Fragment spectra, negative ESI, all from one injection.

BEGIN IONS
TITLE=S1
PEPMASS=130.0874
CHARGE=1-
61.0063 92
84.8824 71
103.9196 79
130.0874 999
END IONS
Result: Ion formula C6H12NO2-; adduct and structure open. Observed at 102 s. Collision energy 40.

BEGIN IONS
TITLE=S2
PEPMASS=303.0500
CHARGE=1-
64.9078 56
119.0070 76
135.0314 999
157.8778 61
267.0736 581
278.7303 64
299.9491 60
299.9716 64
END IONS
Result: Main product ions: 267.0736 C10H11N4O5-, 135.0314 C5H3N4O-. Ion formula probably C10H12ClN4O5-. Observed at 108 s. Collision energy 40.
Candidates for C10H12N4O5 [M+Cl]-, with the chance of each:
  Allopurinol riboside, OCC1OC(n2ncc3c(O)ncnc32)C(O)C1O, p=30%
  Inosine, O=c1nc[nH]c2c1ncn2C1OC(CO)C(O)C1O, p=9%
  O=c1ncn(C2OC(CO)C(O)C2O)c2nc[nH]c12, p=6%
  O=c1[nH]cnc2ncn(C3OC(CO)C(O)C3O)c12, p=4%
  something else, p=51%

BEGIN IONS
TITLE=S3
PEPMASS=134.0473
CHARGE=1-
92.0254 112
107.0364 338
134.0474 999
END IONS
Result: Likely Adenine, Nc1nc[nH]c2ncnc1-2 (C5H5N5, [M-H]-). Observed at 112 s. Collision energy 40.
Candidates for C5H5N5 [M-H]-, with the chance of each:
  Adenine, Nc1nc[nH]c2ncnc1-2, p=86%
  1H-Pyrazolo[3,4-d]pyrimidin-4-amine, Nc1ncnc2[nH]ncc12, p=5%
  something else, p=9%

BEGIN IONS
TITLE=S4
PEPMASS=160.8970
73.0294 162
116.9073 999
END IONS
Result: Likely Trichloroacetic acid, O=C(O)C(Cl)(Cl)Cl (C2HCl3O2, [M-H]-). Likely class: Carboxylic acids and derivatives. Observed at 116 s. Collision energy 40.
Candidates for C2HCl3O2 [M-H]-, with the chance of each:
  Trichloroacetic acid, O=C(O)C(Cl)(Cl)Cl, p=79%
  something else, p=21%

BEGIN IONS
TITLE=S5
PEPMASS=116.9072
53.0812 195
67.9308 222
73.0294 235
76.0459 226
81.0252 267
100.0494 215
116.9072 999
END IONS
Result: Ion formula probably CCl3-. Observed at 119 s. Collision energy 40.

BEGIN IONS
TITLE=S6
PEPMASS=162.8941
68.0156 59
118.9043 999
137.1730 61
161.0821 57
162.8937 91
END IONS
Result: Ion formula probably C2Cl3O2-. What was isolated is the M+2 isotope of that ion. Observed at 120 s. Collision energy 40.

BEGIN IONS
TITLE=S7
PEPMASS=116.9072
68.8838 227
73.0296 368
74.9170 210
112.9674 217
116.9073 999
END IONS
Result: Ion formula probably CCl3-. Observed at 123 s. Collision energy 40.

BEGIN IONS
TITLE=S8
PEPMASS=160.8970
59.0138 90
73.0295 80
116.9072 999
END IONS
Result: Likely Trichloroacetic acid, O=C(O)C(Cl)(Cl)Cl (C2HCl3O2, [M-H]-). Likely class: Carboxylic acids and derivatives. Observed at 123 s. Collision energy 40.
Candidates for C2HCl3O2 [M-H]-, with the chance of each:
  Trichloroacetic acid, O=C(O)C(Cl)(Cl)Cl, p=79%
  something else, p=21%

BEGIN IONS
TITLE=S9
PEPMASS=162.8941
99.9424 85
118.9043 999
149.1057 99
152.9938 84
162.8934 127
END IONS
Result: Ion formula probably C2Cl3O2-. What was isolated is the M+2 isotope of that ion. Observed at 124 s. Collision energy 40.

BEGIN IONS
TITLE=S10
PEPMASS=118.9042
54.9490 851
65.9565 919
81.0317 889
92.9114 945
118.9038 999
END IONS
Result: Likely inorganic or metal-containing ion. Observed at 127 s. Collision energy 40.

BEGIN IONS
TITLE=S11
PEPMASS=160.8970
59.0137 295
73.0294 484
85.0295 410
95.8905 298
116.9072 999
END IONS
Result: Likely Trichloroacetic acid, O=C(O)C(Cl)(Cl)Cl (C2HCl3O2, [M-H]-). Observed at 127 s. Collision energy 40.

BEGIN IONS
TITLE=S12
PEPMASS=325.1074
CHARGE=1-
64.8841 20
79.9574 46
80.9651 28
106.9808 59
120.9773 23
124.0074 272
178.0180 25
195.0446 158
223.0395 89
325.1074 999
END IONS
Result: Likely CC(C)(CO)C(O)C(=O)NCCC(=O)NCCS(=O)(=O)O (C11H22N2O7S, [M-H]-). Likely class: Carboxylic acids and derivatives. Observed at 132 s. Collision energy 40.
Candidates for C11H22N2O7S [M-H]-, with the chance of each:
  CC(C)(CO)C(O)C(=O)NCCC(=O)NCCS(=O)(=O)O, p=74%
  something else, p=26%

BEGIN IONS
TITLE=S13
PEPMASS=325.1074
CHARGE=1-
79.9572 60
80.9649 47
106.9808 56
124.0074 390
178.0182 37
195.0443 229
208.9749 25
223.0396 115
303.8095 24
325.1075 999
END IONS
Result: Likely CC(C)(CO)C(O)C(=O)NCCC(=O)NCCS(=O)(=O)O (C11H22N2O7S, [M-H]-). Likely class: Carboxylic acids and derivatives. Observed at 135 s. Collision energy 40.
Candidates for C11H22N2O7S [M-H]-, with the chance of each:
  CC(C)(CO)C(O)C(=O)NCCC(=O)NCCS(=O)(=O)O, p=74%
  something else, p=26%

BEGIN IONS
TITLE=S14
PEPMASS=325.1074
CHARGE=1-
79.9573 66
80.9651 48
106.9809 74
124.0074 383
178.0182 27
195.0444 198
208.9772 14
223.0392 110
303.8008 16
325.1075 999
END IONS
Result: Likely CC(C)(CO)C(O)C(=O)NCCC(=O)NCCS(=O)(=O)O (C11H22N2O7S, [M-H]-). Likely class: Carboxylic acids and derivatives. Observed at 138 s. Collision energy 40.
Candidates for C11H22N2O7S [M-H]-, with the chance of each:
  CC(C)(CO)C(O)C(=O)NCCC(=O)NCCS(=O)(=O)O, p=75%
  something else, p=25%

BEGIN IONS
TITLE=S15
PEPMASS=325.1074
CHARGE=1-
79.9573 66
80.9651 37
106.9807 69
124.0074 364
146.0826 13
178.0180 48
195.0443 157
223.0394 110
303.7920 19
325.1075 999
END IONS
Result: Fragments: 223.0394 C6H11N2O5S-, 195.0443 C5H11N2O4S-, 124.0074 C2H6NO3S-, 106.9807 C2H3O3S-. Likely CC(C)(CO)C(O)C(=O)NCCC(=O)NCCS(=O)(=O)O (C11H22N2O7S, [M-H]-). Likely class: Carboxylic acids and derivatives. Observed at 145 s. Collision energy 40.
Candidates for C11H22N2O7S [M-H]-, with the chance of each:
  CC(C)(CO)C(O)C(=O)NCCC(=O)NCCS(=O)(=O)O, p=75%
  something else, p=25%

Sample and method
Organism or sample type: Homo sapiens
Mass spectrometer: Thermo Q Exactive HF-X Orbitrap
Material: monocytes (cultured cells)
Treatment: beta-glucan plus physiologic carbon sources
Method: reversed phase C18, negative mode
Sample: chromatography: Reversed phase; ACQUITY UPLC BEH C18 (100 x 2.1mm,1.7um); sample source: Cultured cells
Project: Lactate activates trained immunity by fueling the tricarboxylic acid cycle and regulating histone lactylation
